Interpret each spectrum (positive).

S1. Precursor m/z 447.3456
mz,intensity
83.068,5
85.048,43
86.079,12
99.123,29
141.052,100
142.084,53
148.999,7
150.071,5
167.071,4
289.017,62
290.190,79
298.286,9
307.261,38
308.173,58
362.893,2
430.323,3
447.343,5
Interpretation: Ion formula probably C28H47O4+. A better scan would help confirm this. Some main peaks are unassigned, so the spectrum may be mixed. It comes off at 14.9 min.

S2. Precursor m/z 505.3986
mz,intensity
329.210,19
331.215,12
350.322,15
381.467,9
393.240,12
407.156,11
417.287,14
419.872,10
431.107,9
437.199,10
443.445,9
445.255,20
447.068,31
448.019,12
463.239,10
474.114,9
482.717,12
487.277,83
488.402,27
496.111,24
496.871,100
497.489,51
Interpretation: Ion formula probably C30H53N2O4+. A better scan would help confirm this. Some main peaks are unassigned, so the spectrum may be mixed. It comes off at 14.9 min.

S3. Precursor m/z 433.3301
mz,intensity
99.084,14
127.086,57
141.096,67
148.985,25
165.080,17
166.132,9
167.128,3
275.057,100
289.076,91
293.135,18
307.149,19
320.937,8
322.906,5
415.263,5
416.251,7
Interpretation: Ion formula probably C27H45O4+. A better scan would help confirm this. Some main peaks are unassigned, so the spectrum may be mixed. It comes off at 14.7 min.

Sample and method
Organism or sample type: Homo sapiens
Run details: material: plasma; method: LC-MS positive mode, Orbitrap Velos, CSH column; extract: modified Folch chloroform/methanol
Dataset: From prevention to disease perturbations: A multi-omic assessment of exercise and myocardial infarctions
Accession: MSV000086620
